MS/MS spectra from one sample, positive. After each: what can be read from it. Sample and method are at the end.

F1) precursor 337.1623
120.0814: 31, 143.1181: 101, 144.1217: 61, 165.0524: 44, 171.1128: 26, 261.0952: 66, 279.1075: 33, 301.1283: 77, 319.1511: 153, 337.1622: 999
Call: Losses from the precursor: H2O to 319.1511. By mass alone: 171.1128 C8H15N2O2+, 143.1181 C7H15N2O+, 120.0814 C8H10N+. Often a marker: 120.0814 (phenylalanine immonium); isomers are possible. Elutes at 4.0 min.

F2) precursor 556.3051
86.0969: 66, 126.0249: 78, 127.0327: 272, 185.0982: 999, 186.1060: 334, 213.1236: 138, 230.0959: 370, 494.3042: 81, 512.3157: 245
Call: Losses from the precursor: CO2 to 512.3157. By mass alone: 86.0969 C5H12N+. Elutes at 4.3 min.

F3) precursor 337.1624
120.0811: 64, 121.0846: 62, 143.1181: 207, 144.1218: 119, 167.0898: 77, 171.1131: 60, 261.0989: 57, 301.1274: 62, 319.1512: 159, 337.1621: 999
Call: By mass alone: 171.1131 C8H15N2O2+, 143.1181 C7H15N2O+, 120.0811 C8H10N+. Often a marker: 120.0811 (phenylalanine immonium); isomers are possible. Elutes at 3.9 min.

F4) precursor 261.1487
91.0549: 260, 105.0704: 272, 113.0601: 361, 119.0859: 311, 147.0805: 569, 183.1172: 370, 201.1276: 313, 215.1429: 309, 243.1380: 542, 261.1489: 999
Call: Losses from the precursor: H2O to 243.1380, CH2O2 to 215.1429, C2H4O2 to 201.1276. By mass alone: 119.0859 C9H11+, 113.0601 C6H9O2+, 105.0704 C8H9+, 91.0549 C7H7+. Often a marker: 91.0549 (benzyl or tropylium); isomers are possible. Elutes at 4.0 min.

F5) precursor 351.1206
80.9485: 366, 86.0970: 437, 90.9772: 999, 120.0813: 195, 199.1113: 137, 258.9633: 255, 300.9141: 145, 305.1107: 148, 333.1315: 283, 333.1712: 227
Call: Ion formula probably C20H16N4NaO+. Another ion of the same compound would help confirm this. Elutes at 4.3 min.

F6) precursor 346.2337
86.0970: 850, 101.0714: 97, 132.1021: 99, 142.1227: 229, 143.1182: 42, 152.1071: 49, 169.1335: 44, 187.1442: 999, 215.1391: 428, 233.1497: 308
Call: Tentatively Thr-Leu-Ile, CCC(C)C(NC(=O)C(CC(C)C)NC(=O)C(N)C(C)O)C(=O)O or a related isomer (C16H31N3O5, [M+H]+). Likely class: Polypeptides. Elutes at 4.2 min.
Candidates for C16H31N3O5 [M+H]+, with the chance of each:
  0.13 Thr-Ile-Ile, CCC(C)C(NC(=O)C(NC(=O)C(N)C(C)O)C(C)CC)C(=O)O
  0.07 Thr-Ile-Leu, CCC(C)C(NC(=O)C(N)C(C)O)C(=O)NC(CC(C)C)C(=O)O
  0.05 Thr-Leu-Ile, CCC(C)C(NC(=O)C(CC(C)C)NC(=O)C(N)C(C)O)C(=O)O
  0.75 not listed
Assigned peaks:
  233.1497: C10H21N2O4+
  215.1391: C10H19N2O3+
  187.1442: C9H19N2O2+
  169.1335: C9H17N2O+
  152.1071: C9H14NO+
  143.1182: C7H15N2O+
  142.1227: C8H16NO+
  132.1021: C6H14NO2+
  101.0714: C4H9N2O+
  86.0970: C5H12N+

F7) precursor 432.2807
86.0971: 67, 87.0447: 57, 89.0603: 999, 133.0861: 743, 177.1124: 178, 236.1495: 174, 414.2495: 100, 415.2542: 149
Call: Likely Nonaethylene glycol, OCCOCCOCCOCCOCCOCCOCCOCCOCCO (C18H38O10, [M+NH4]+). Likely class: Organooxygen compounds. Elutes at 3.9 min.
Candidates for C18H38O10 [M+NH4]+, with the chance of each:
  0.87 Nonaethylene glycol, OCCOCCOCCOCCOCCOCCOCCOCCOCCO
  0.13 not listed
Assigned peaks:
  415.2542: C18H39O10+ (NH3 lost)
  236.1495: C10H22NO5+
  177.1124: C8H17O4+ (piece *CCOCCOCCOCCO)
  133.0861: C6H13O3+ (piece *CCOCCOCCO)
  89.0603: C4H9O2+ (piece *CCOCCO)
  87.0447: C4H7O2+

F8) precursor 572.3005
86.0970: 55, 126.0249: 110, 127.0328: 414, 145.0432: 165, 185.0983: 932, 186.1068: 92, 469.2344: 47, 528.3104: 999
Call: Losses from the precursor: CO2 to 528.3104. By mass alone: 86.0970 C5H12N+. Elutes at 4.3 min.

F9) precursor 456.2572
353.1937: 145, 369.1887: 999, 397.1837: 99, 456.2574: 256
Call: Tentative formulas, best first: C21H39NNaO8+ 0.41; C27H38NO3S+ 0.35. Elutes at 4.0 min.

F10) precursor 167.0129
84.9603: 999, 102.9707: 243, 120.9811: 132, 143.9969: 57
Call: Reads as inorganic or metal-containing ion. Elutes at 4.0 min.

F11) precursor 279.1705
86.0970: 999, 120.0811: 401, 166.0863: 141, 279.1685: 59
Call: Tentatively H-Leu-Phe-OH, CC(C)CC(N)C(=O)NC(Cc1ccccc1)C(=O)O or a related isomer (C15H22N2O3, [M+H]+). Likely class: Carboxylic acids and derivatives. Elutes at 4.4 min.
Candidates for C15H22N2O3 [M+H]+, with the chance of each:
  0.52 H-Leu-Phe-OH, CC(C)CC(N)C(=O)NC(Cc1ccccc1)C(=O)O
  0.06 H-Ile-Phe, CCC(C)C(N)C(=O)NC(Cc1ccccc1)C(=O)O
  0.42 not listed
Assigned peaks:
  279.1685: precursor
  166.0863: C9H12NO2+
  120.0811: C8H10N+
  86.0970: C5H12N+

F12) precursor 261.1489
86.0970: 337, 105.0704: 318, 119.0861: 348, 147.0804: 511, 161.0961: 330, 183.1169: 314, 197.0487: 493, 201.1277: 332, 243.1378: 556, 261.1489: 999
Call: Losses from the precursor: H2O to 243.1378, C2H4O2 to 201.1277. By mass alone: 119.0861 C9H11+, 105.0704 C8H9+, 86.0970 C5H12N+. Often a marker: 86.0970 (leucine or isoleucine immonium); isomers are possible. Elutes at 3.9 min.

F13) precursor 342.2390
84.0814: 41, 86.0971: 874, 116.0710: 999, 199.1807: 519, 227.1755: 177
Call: Tentatively Ile-Ile-Pro, CCC(C)C(N)C(=O)NC(C(=O)N1CCCC1C(=O)O)C(C)CC or a related isomer (C17H31N3O4, [M+H]+). Likely class: Carboxylic acids and derivatives. Elutes at 4.0 min.
Candidates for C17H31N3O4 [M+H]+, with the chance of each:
  0.25 Ile-Ile-Pro, CCC(C)C(N)C(=O)NC(C(=O)N1CCCC1C(=O)O)C(C)CC
  0.08 Ile-Leu-Pro, CCC(C)C(N)C(=O)NC(CC(C)C)C(=O)N1CCCC1C(=O)O
  0.05 Leu-Ile-Pro, CCC(C)C(NC(=O)C(N)CC(C)C)C(=O)N1CCCC1C(=O)O
  0.05 Leu-Leu-Pro, CC(C)CC(N)C(=O)NC(CC(C)C)C(=O)N1CCCC1C(=O)O
  0.57 not listed
Assigned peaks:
  227.1755: C12H23N2O2+
  199.1807: C11H23N2O+
  116.0710: C5H10NO2+
  86.0971: C5H12N+
  84.0814: C5H10N+

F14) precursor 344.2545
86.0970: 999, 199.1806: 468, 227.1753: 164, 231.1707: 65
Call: Tentatively Leu-Ile-Val, CCC(C)C(NC(=O)C(N)CC(C)C)C(=O)NC(C(=O)O)C(C)C or a related isomer (C17H33N3O4, [M+H]+). Elutes at 4.1 min.
Candidates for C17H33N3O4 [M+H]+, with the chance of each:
  0.18 Ile-Ile-Val, CCC(C)C(N)C(=O)NC(C(=O)NC(C(=O)O)C(C)C)C(C)CC
  0.07 Leu-Ile-Val, CCC(C)C(NC(=O)C(N)CC(C)C)C(=O)NC(C(=O)O)C(C)C
  0.07 Ile-Leu-Val, CCC(C)C(N)C(=O)NC(CC(C)C)C(=O)NC(C(=O)O)C(C)C
  0.05 Leu-Leu-Val, CC(C)CC(N)C(=O)NC(CC(C)C)C(=O)NC(C(=O)O)C(C)C
  0.63 not listed
Assigned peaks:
  231.1707: C11H23N2O3+
  227.1753: C12H23N2O2+
  199.1806: C11H23N2O+
  86.0970: C5H12N+

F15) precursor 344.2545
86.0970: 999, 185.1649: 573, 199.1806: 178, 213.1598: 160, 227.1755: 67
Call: Tentatively Val-Leu-Ile, CCC(C)C(NC(=O)C(CC(C)C)NC(=O)C(N)C(C)C)C(=O)O or a related isomer (C17H33N3O4, [M+H]+). Likely class: Polypeptides. Elutes at 4.3 min.
Assigned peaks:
  227.1755: C12H23N2O2+
  213.1598: C11H21N2O2+
  199.1806: C11H23N2O+
  185.1649: C10H21N2O+
  86.0970: C5H12N+

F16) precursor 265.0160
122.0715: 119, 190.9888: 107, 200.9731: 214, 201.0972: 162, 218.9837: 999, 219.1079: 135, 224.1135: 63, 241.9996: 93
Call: Reads as metal adduct ion. Elutes at 4.4 min.

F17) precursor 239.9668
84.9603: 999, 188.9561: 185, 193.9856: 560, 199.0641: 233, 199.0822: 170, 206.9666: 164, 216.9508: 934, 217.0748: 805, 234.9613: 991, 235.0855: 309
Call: Reads as inorganic or metal-containing ion. Elutes at 4.4 min.

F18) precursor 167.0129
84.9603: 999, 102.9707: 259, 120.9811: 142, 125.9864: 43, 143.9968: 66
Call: Reads as inorganic or metal-containing ion. Elutes at 4.4 min.

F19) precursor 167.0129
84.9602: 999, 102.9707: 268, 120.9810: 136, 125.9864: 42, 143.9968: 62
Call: Reads as inorganic or metal-containing ion. Elutes at 4.2 min.

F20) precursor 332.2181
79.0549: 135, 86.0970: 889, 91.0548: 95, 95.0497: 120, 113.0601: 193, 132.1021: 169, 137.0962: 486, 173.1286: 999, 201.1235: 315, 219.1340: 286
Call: C15H30N3O5+; most likely C15H29N3O5 as [M+H]+. No structure assigned. Elutes at 4.1 min.
Candidates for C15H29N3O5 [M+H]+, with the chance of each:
  0.21 Ser-Leu-Leu, CC(C)CC(NC(=O)C(CC(C)C)NC(=O)C(N)CO)C(=O)O
  0.06 Ser-Ile-Ile, CCC(C)C(NC(=O)C(NC(=O)C(N)CO)C(C)CC)C(=O)O
  0.05 Ser-Ile-Leu, CCC(C)C(NC(=O)C(N)CO)C(=O)NC(CC(C)C)C(=O)O
  0.05 Leu-Ser-Leu, CC(C)CC(N)C(=O)NC(CO)C(=O)NC(CC(C)C)C(=O)O
  0.05 Leu-Ser-Ile, CCC(C)C(NC(=O)C(CO)NC(=O)C(N)CC(C)C)C(=O)O
  0.58 not listed
Assigned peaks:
  219.1340: C9H19N2O4+
  201.1235: C9H17N2O3+
  173.1286: C8H17N2O2+
  137.0962: C9H13O+
  132.1021: C6H14NO2+
  113.0601: C6H9O2+
  95.0497: C6H7O+
  91.0548: C7H7+
  86.0970: C5H12N+
  79.0549: C6H7+

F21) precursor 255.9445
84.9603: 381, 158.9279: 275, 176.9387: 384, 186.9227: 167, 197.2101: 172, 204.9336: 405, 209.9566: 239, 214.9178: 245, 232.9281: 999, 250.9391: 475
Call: Reads as inorganic or metal-containing ion. Elutes at 4.4 min.

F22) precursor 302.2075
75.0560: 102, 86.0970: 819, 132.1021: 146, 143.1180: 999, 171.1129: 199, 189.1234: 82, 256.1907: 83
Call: Tentatively Gly-Leu-Ile, CCC(C)C(NC(=O)C(CC(C)C)NC(=O)CN)C(=O)O or a related isomer (C14H27N3O4, [M+H]+). Elutes at 4.2 min.
Candidates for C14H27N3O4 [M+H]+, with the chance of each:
  0.17 Gly-Ile-Ile, CCC(C)C(NC(=O)C(NC(=O)CN)C(C)CC)C(=O)O
  0.05 Gly-Leu-Ile, CCC(C)C(NC(=O)C(CC(C)C)NC(=O)CN)C(=O)O
  0.04 Gly-Ile-Leu, CCC(C)C(NC(=O)CN)C(=O)NC(CC(C)C)C(=O)O
  0.74 not listed
Assigned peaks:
  189.1234: C8H17N2O3+
  171.1129: C8H15N2O2+
  143.1180: C7H15N2O+
  132.1021: C6H14NO2+
  86.0970: C5H12N+
  75.0560: C2H7N2O+

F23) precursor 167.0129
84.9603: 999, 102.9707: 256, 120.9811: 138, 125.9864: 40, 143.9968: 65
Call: Reads as inorganic or metal-containing ion. Elutes at 4.1 min.

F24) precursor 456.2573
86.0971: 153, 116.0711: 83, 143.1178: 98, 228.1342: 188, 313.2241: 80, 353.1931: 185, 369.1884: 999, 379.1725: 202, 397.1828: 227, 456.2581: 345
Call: By mass alone: 143.1178 C7H15N2O+, 116.0711 C5H10NO2+, 86.0971 C5H12N+. Often a marker: 86.0971 (leucine or isoleucine immonium); isomers are possible. Elutes at 4.2 min.

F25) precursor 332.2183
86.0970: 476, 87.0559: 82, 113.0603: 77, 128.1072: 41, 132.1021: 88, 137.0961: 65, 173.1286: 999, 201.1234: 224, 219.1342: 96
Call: Tentatively Ser-Ile-Leu, CCC(C)C(NC(=O)C(N)CO)C(=O)NC(CC(C)C)C(=O)O or a related isomer (C15H29N3O5, [M+H]+). Likely class: Carboxylic acids and derivatives. Elutes at 4.3 min.
Candidates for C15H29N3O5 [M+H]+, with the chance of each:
  0.16 Ser-Ile-Ile, CCC(C)C(NC(=O)C(NC(=O)C(N)CO)C(C)CC)C(=O)O
  0.10 Ser-Ile-Leu, CCC(C)C(NC(=O)C(N)CO)C(=O)NC(CC(C)C)C(=O)O
  0.04 Ser-Leu-Leu, CC(C)CC(NC(=O)C(CC(C)C)NC(=O)C(N)CO)C(=O)O
  0.04 Ser-Leu-Ile, CCC(C)C(NC(=O)C(CC(C)C)NC(=O)C(N)CO)C(=O)O
  0.66 not listed
Assigned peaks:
  219.1342: C9H19N2O4+
  201.1234: C9H17N2O3+
  173.1286: C8H17N2O2+
  137.0961: C9H13O+
  132.1021: C6H14NO2+
  128.1072: C7H14NO+
  113.0603: C6H9O2+
  87.0559: C3H7N2O+
  86.0970: C5H12N+

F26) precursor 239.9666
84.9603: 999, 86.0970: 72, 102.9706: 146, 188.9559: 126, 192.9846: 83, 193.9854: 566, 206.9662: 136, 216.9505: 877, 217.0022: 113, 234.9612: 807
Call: Reads as inorganic or metal-containing ion. Elutes at 4.1 min.

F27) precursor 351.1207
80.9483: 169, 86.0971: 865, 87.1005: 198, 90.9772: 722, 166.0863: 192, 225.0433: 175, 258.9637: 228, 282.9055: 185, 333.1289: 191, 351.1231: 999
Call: Ion formula probably C20H16N4NaO+. Another ion of the same compound would help confirm this. Elutes at 4.4 min.

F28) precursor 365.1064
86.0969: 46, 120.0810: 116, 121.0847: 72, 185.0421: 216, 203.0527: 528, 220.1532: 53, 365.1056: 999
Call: By mass alone: 120.0810 C8H10N+, 86.0969 C5H12N+. Often a marker: 120.0810 (phenylalanine immonium); isomers are possible. Tentative formulas, best first: C19H17N4O2S+ 0.29. Elutes at 4.2 min.

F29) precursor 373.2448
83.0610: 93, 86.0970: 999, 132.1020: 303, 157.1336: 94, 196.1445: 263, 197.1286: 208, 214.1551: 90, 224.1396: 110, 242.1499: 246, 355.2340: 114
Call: Tentatively Gln-Leu-Ile, CCC(C)C(NC(=O)C(CC(C)C)NC(=O)C(N)CCC(N)=O)C(=O)O or a related isomer (C17H32N4O5, [M+H]+). Likely class: Carboxylic acids and derivatives. Elutes at 4.1 min.
Assigned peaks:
  355.2340: C17H31N4O4+ (H2O lost)
  242.1499: C11H20N3O3+
  224.1396: C11H18N3O2+
  214.1551: C10H20N3O2+
  197.1286: C10H17N2O2+
  196.1445: C10H18N3O+
  157.1336: C8H17N2O+
  132.1020: C6H14NO2+
  86.0970: C5H12N+
  83.0610: C4H7N2+

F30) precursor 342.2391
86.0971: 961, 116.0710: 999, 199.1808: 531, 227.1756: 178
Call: Tentatively Ile-Ile-Pro, CCC(C)C(N)C(=O)NC(C(=O)N1CCCC1C(=O)O)C(C)CC or a related isomer (C17H31N3O4, [M+H]+). Likely class: Carboxylic acids and derivatives. Elutes at 3.9 min.
Candidates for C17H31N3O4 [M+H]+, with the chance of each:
  0.25 Ile-Ile-Pro, CCC(C)C(N)C(=O)NC(C(=O)N1CCCC1C(=O)O)C(C)CC
  0.08 Ile-Leu-Pro, CCC(C)C(N)C(=O)NC(CC(C)C)C(=O)N1CCCC1C(=O)O
  0.05 Leu-Ile-Pro, CCC(C)C(NC(=O)C(N)CC(C)C)C(=O)N1CCCC1C(=O)O
  0.05 Leu-Leu-Pro, CC(C)CC(N)C(=O)NC(CC(C)C)C(=O)N1CCCC1C(=O)O
  0.57 not listed
Assigned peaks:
  227.1756: C12H23N2O2+
  199.1808: C11H23N2O+
  116.0710: C5H10NO2+
  86.0971: C5H12N+

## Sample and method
Source given for the study: environmental samples
Acquired on: Q Exactive
Preparation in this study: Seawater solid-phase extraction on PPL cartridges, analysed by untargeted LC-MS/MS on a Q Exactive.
Extract: PPL solid-phase extraction
Material: coastal sea water DOM
Data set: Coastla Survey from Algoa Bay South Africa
